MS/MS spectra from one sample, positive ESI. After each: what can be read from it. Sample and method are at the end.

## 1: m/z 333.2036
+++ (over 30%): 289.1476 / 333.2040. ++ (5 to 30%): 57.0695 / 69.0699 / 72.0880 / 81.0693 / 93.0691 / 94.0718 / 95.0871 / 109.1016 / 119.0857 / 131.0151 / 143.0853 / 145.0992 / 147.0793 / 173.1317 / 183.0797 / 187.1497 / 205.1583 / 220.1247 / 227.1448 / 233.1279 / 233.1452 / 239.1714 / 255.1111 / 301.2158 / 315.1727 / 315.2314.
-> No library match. No confident formula. Low-mass fragments fit 173.1317 C13H17+, 119.0857 C9H11+, 109.1016 C8H13+, 93.0691 C7H9+, 81.0693 C6H9+, 69.0699 C5H9+, 57.0695 C4H9+. tR 33.9 min.

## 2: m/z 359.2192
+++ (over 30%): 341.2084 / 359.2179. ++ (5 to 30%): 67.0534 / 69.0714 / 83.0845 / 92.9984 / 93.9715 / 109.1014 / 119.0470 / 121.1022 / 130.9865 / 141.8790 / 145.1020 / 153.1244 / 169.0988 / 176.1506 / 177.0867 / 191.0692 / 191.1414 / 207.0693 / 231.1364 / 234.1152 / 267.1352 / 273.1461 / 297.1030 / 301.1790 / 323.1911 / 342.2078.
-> Ion C20H32NaO4+, likely [M+Na]+ of C20H32O4; structure open. tR 32.8 min.

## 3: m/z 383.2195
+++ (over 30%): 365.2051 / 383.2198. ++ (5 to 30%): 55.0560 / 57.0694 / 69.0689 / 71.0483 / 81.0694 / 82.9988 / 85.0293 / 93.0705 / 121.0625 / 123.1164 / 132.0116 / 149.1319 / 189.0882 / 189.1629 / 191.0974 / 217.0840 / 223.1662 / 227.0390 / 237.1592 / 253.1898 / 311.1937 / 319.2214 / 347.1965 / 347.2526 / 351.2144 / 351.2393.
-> Ion formula probably C22H32NaO4+. tR 33.3 min.

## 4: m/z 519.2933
+++ (over 30%): 199.0201 [C6H8NaO6+] / 519.2923 [precursor]. ++ (5 to 30%): 162.9996 [C6H4NaO4+] / 217.0287. + (up to 5%): 89.0583 / 96.9891 [C2H2NaO3+] / 200.0227 / 281.0454 / 487.2282.
-> Likely Pregnanediol glucuronide, CC(O)C1CCC2C3CCC4CC(OC5OC(C(=O)O)C(O)C(O)C5O)CCC4(C)C3CCC12C or a close isomer (C27H44O8, [M+Na]+). Class: Steroids and steroid derivatives. tR 33.3 min.
Structure candidates for C27H44O8 [M+Na]+, most likely first: Pregnanediol glucuronide, CC(O)C1CCC2C3CCC4CC(OC5OC(C(=O)O)C(O)C(O)C5O)CCC4(C)C3CCC12C, p=73% | something else, p=27%

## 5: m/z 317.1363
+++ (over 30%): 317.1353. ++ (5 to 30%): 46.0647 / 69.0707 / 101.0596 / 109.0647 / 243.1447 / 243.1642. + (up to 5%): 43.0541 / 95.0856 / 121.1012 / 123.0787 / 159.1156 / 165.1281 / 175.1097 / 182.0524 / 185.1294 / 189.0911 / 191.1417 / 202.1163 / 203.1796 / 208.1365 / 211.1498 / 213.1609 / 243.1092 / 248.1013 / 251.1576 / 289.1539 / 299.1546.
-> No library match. No confident formula. Low-mass fragments fit 121.1012 C9H13+, 109.0647 C7H9O+, 101.0596 C5H9O2+, 95.0856 C7H11+, 46.0647 C2H8N+, 43.0541 C3H7+. tR 32.8 min.

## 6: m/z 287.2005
+++ (over 30%): 69.0698 [C5H9+] / 149.0585 [C9H9O2+] / 164.8725 / 165.0893 / 191.1049 / 205.1210 [C13H17O2+ loss of C6H10] / 217.1207 [C14H17O2+ loss of C5H10]. ++ (5 to 30%): 72.0898 / 73.0623 / 97.1012 [C7H13+] / 107.0837 / 109.0991 / 123.1164 [C9H15+] / 131.0489 [C9H7O+] / 143.0502 / 143.0841 / 157.0614 / 163.0746 [C10H11O2+] / 165.8737 / 175.0770 / 179.1064 [C11H15O2+] / 189.0899 [C12H13O2+ loss of C7H14] / 199.1457 / 218.1250 / 227.1441 / 231.1386 [C15H19O2+ loss of C4H8] / 245.1518 [C16H21O2+ loss of C3H6] / 287.1993 [precursor].
-> Ion formula probably C19H27O2+. This spectrum alone may not be enough to confirm it. tR 34.1 min.

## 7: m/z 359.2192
+++ (over 30%): 341.2069 [C20H30NaO3+ loss of H2O] / 359.2171 [precursor]. ++ (5 to 30%): 46.0657 / 79.0538 [C6H7+] / 135.1132 / 163.1446 / 183.1738 [C12H23O+] / 261.1828 [C15H26NaO2+ loss of C5H6O2] / 281.1474 / 309.8400 / 323.1987 / 342.2117. + (up to 5%): 123.0802 [C8H11O+] / 129.0367 / 155.9996 / 177.0897 [C11H13O2+] / 271.0945 / 273.0557 / 287.1808 / 342.1724.
-> Ion C20H32NaO4+, likely [M+Na]+ of C20H32O4; structure open. tR 33.5 min.

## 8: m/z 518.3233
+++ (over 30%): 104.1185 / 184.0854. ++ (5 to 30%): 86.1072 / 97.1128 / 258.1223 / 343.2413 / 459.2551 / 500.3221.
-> Ion formula probably C26H49NO7P+. This ion alone may not settle the call. tR 33.7 min.

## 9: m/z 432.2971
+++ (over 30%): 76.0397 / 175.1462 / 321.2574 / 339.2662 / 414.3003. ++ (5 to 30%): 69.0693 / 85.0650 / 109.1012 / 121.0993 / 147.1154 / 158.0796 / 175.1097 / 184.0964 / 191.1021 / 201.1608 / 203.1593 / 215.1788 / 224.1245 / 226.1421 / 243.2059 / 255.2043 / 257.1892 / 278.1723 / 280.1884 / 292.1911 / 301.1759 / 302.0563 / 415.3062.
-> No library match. No confident formula. Low-mass fragments fit 109.1012 C8H13+, 85.0650 C5H9O+, 76.0397 C2H6NO2+, 69.0693 C5H9+. tR 34.5 min.

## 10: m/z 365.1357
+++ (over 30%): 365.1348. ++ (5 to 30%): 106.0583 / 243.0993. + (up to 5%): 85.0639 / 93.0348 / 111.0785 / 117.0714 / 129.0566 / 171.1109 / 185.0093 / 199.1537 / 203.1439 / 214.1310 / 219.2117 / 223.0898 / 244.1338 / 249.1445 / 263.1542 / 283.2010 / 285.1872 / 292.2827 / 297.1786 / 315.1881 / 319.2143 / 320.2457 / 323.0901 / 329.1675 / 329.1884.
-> Ion formula probably C20H22NaO5+. tR 34.5 min.

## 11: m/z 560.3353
+++ (over 30%): 104.1069 [C5H14NO+] / 184.0725 [C5H15NO4P+] / 542.3229 [C28H49NO7P+ loss of H2O]. ++ (5 to 30%): 524.3126 [C28H47NO6P+ loss of 2 H2O] / 543.3261. + (up to 5%): 86.0964 [C5H12N+].
-> Likely the lipid LPC 20:4;O (C28H50NO8P, [M+H]+). tR 34.2 min.

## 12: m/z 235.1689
+++ (over 30%): 57.0701 [C4H9+ (piece *C(C)(C)C)] / 179.1058 [C11H15O2+ (piece *c1cc(C=O)cc(C(C)(C)C)c1O)] / 235.1685 [precursor]. + (up to 5%): 41.0390 [C3H5+] / 123.0429 [C7H7O2+].
-> Likely 3,5-Ditert-butyl-4-hydroxybenzaldehyde, CC(C)(C)c1cc(C=O)cc(C(C)(C)C)c1O (C15H22O2, [M+H]+). tR 33.0 min.
Structure candidates for C15H22O2 [M+H]+, most likely first: 3,5-Ditert-butyl-4-hydroxybenzaldehyde, CC(C)(C)c1cc(C=O)cc(C(C)(C)C)c1O, p=88% | 3,5-Di-tert-butylsalicylaldehyde, CC(C)(C)c1cc(C=O)c(O)c(C(C)(C)C)c1, p=6% | something else, p=6%

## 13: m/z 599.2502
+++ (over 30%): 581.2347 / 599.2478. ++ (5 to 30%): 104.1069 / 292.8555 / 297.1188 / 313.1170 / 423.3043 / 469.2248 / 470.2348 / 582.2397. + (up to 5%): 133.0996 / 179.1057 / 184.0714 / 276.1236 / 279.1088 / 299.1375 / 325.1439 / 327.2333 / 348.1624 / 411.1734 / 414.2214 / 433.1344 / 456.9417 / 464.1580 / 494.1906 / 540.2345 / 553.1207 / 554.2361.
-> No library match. No confident formula. Low-mass fragments fit 104.1069 C5H14NO+. Possible markers: 104.1069 (choline). tR 33.6 min.

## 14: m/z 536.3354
+++ (over 30%): 104.1069 [C5H14NO+] / 184.0725 [C5H15NO4P+] / 518.3235 [C26H49NO7P+ loss of H2O]. ++ (5 to 30%): 500.3119 [C26H47NO6P+ loss of 2 H2O] / 519.3257.
-> Ion C26H51NO8P+, likely [M+H]+ of C26H50NO8P; structure open. Class: Glycerophospholipids. tR 33.7 min.

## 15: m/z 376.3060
+++ (over 30%): 89.0597 / 95.0855 [C7H11+] / 135.1166 [C10H15+] / 151.0957 [C6H15O4+]. ++ (5 to 30%): 43.0181 [C2H3O+] / 45.0340 [C2H5O+] / 57.0702 [C4H9+] / 59.0494 [C3H7O+] / 69.0698 [C5H9+] / 83.0855 [C6H11+] / 93.0694 [C7H9+] / 97.0644 [C6H9O+] / 107.0855 [C8H11+] / 109.1009 [C8H13+] / 121.1006 [C9H13+] / 133.0860 / 149.1321 [C11H17+] / 153.1268 [C10H17O+] / 191.1784 [C14H23+] / 209.1892. + (up to 5%): 43.0547 [C3H7+] / 55.0546 [C4H7+] / 97.1009 [C7H13+] / 125.0961 [C8H13O+].
-> Ion C20H42NO5+, likely [M+NH4]+ of C20H38O5; structure open. tR 33.7 min.

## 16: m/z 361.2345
+++ (over 30%): 361.2334 [precursor]. ++ (5 to 30%): 91.0539 [C7H7+] / 109.1002 [C8H13+] / 139.0362 [C5H8NaO3+] / 325.2146 / 343.2232 [C20H32NaO3+ loss of H2O]. + (up to 5%): 67.0532 [C5H7+] / 83.0476 / 83.0861 [C6H11+] / 95.0834 / 105.0672 / 119.0849 [C9H11+] / 121.0998 / 137.0974 / 152.0700 / 160.0955 / 166.0847 / 181.1526 / 183.1119 / 185.1284 / 191.0839 / 203.1801 / 215.1343 / 237.1236 / 241.1506 / 307.2060 / 329.1500 / 343.0935.
-> Ion formula probably C20H34NaO4+. tR 32.6 min.
Structure candidates for C20H34O4 [M+Na]+, most likely first: 11-Deoxy-PGE1, CCCCCC(O)C=CC1CCC(=O)C1CCCCCCC(=O)O, p=37% | C=C1C(O)CC2C(C)(CO)CC(O)CC2(C)C1CCC(C)=CCO, p=3% | something else, p=60%

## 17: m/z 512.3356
+++ (over 30%): 104.1070 [C5H14NO+] / 184.0726 [C5H15NO4P+] / 512.3342 [precursor]. ++ (5 to 30%): 494.3227 [C24H49NO7P+ loss of H2O]. + (up to 5%): 86.0963 [C5H12N+].
-> Tentatively the lipid LPC 16:0;O (C24H50NO8P, [M+H]+). tR 32.9 min.

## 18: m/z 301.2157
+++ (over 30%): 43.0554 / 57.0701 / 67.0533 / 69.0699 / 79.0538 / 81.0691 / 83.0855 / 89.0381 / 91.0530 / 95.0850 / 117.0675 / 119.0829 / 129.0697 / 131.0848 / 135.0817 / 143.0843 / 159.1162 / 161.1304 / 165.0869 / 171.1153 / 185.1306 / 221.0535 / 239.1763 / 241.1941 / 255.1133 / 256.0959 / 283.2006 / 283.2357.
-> The ion is C20H29O2+. tR 33.2 min.

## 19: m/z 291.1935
+++ (over 30%): 291.1919 [precursor]. ++ (5 to 30%): 43.0537 [C3H7+] / 67.0546 [C5H7+] / 69.0694 [C5H9+] / 71.0492 [C4H7O+] / 91.0528 / 95.0482 [C6H7O+] / 95.0868 / 105.0706 / 107.0501 / 109.0980 / 117.0662 / 119.0857 [C9H11+] / 123.0784 [C6H12NaO+] / 123.1148 / 131.0838 / 133.1001 [C10H13+] / 135.1121 / 147.0784 [C8H12NaO+] / 147.1178 / 151.0745 [C9H11O2+] / 161.0935 [C9H14NaO+] / 163.1462 / 166.0818 / 205.1215 / 251.1603 [C13H24NaO3+ loss of C3H4] / 255.1759 / 273.1869.
-> Ion formula probably C16H28NaO3+. tR 34.3 min.

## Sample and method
Sample origin: Homo sapiens
Acquired on: 6545 Q-TOF LC/MS
Project: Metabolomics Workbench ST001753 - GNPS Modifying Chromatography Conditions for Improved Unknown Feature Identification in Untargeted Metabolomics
Keywords: GNPS
